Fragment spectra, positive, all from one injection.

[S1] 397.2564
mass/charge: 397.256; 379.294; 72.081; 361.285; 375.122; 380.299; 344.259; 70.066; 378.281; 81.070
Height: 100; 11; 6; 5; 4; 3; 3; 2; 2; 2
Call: By mass alone: 81.070 C6H9+, 72.081 C4H10N+, 70.066 C4H8N+. Commonly read as 70.066 (proline immonium), though other structures fit. RT = 178 s

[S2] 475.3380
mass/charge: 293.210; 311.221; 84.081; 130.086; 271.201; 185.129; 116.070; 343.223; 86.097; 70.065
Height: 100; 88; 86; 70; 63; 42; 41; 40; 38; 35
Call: Peaks explained: 311.221 C18H31O4+, 130.086 C6H12NO2+, 84.081 C5H10N+. Ion formula probably C24H47N2O7+. RT = 179 s

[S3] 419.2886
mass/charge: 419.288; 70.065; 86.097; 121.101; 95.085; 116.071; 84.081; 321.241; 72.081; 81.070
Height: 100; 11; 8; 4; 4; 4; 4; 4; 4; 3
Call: Ion formula probably C22H40N2NaO4+. This ion alone may not settle the call. RT = 182 s

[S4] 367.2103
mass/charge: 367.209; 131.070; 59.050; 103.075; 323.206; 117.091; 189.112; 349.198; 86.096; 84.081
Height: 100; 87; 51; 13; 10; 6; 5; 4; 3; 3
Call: By mass alone: 117.091 C6H13O2+, 59.050 C3H7O+. RT = 178 s

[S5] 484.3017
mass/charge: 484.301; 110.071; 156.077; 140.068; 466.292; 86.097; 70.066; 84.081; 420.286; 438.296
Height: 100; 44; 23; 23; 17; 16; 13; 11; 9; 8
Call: Precursor loses H2O to 466.292, CH2O2 to 438.296, CH2O2 + H2O to 420.286. Ion formula probably C24H42N3O7+. This ion alone may not settle the call. RT = 179 s

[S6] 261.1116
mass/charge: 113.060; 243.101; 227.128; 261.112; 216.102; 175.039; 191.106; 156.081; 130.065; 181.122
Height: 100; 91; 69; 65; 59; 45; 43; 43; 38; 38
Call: Precursor loses H2O to 243.101. Likely formula C15H16O4 ([M+H]+, ion C15H17O4+). RT = 177 s

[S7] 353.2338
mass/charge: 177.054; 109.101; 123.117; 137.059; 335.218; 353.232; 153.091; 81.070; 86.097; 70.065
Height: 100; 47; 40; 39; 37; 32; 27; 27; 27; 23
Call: By mass alone: 123.117 C9H15+, 109.101 C8H13+, 81.070 C6H9+. RT = 181 s

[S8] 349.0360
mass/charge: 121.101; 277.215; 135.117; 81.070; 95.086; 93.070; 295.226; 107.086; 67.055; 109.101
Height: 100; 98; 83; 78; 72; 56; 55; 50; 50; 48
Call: By mass alone: 135.117 C10H15+, 121.101 C9H13+, 81.070 C6H9+. RT = 186 s

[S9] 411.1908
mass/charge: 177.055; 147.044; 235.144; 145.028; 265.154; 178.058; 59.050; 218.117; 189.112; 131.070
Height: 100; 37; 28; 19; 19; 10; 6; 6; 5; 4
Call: Peaks explained: 265.154 C14H21N2O3+, 235.144 C13H19N2O2+, 177.055 C10H9O3+, 147.044 C9H7O2+, 145.028 C9H5O2+, 59.050 C3H7O+. [M+H]+ of C23H26N2O5, probably COc1cc(C=CC(=O)NCCCCNC(=O)C=Cc2ccc(O)cc2)ccc1O. RT = 188 s.
Structure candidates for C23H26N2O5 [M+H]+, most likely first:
COc1cc(C=CC(=O)NCCCCNC(=O)C=Cc2ccc(O)cc2)ccc1O 0.72
Coumaroyl feruloylputrescine, COc1cc(C=CC(=O)N(CCCCN)C(=O)C=Cc2ccc(O)cc2)ccc1O 0.04
not listed 0.24

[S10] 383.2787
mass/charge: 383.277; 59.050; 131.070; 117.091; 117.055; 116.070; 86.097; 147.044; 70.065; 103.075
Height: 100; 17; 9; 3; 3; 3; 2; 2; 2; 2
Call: By mass alone: 117.055 C5H9O3+, 116.070 C5H10NO2+, 59.050 C3H7O+. RT = 188 s

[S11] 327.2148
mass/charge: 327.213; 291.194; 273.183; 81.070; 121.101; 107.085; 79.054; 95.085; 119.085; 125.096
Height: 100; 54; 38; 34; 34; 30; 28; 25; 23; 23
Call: Precursor loses 2 H2O to 291.194, 3 H2O to 273.183. By mass alone: 121.101 C9H13+, 107.085 C8H11+, 81.070 C6H9+. RT = 183 s

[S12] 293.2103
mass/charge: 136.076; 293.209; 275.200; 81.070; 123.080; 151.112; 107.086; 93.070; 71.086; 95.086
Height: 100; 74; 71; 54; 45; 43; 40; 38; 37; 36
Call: Precursor loses H2O to 275.200. By mass alone: 151.112 C10H15O+, 107.086 C8H11+, 81.070 C6H9+. RT = 179 s

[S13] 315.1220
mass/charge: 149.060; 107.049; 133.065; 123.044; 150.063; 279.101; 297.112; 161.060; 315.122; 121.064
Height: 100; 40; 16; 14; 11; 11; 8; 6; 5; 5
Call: Precursor loses 2 H2O to 279.101. Likely formula C18H18O5 ([M+H]+, ion C18H19O5+). Class: Furanoid lignans. RT = 180 s.
Structure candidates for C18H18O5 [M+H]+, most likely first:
4-Hydroxyenterolactone, O=C1OCC(Cc2cccc(O)c2)C1Cc1ccc(O)c(O)c1 0.23
4'-Hydroxyenterolactone, O=C1OCC(Cc2ccc(O)c(O)c2)C1Cc1cccc(O)c1 0.20
5-Hydroxyenterolactone, O=C1OCC(Cc2cccc(O)c2)C1Cc1cc(O)cc(O)c1 0.06
2'-Hydroxyenterolactone, O=C1OCC(Cc2cccc(O)c2O)C1Cc1cccc(O)c1 0.05
not listed 0.46

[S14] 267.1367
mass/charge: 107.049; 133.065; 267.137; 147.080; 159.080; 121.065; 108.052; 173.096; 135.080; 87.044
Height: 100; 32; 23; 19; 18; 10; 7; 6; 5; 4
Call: Peaks explained: 147.080 C10H11O+, 133.065 C9H9O+, 107.049 C7H7O+. Likely formula C18H18O2 ([M+H]+, ion C18H19O2+). RT = 188 s.
Structure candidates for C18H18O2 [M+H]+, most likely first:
4b,5,6,10b,11,12-hexahydrochrysene-2,8-diol, Oc1ccc2c(c1)CCC1c3ccc(O)cc3CCC21 0.08
Oc1ccc2c(c1)CCC1(C2)Cc2ccc(O)cc2C1 0.05
Oc1ccc2c(c1)CC1(CC2)Cc2ccc(O)cc2C1 0.04
not listed 0.83

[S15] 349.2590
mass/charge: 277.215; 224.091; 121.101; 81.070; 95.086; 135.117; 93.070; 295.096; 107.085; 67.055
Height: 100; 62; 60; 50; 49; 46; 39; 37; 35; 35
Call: By mass alone: 121.101 C9H13+, 95.086 C7H11+, 81.070 C6H9+. RT = 178 s

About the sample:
Organism: Mus musculus
Instrument: Q Exactive
Method: C18 UHPLC, Q Exactive, positive mode
Material: feces
Strain: C57BL/6N
Data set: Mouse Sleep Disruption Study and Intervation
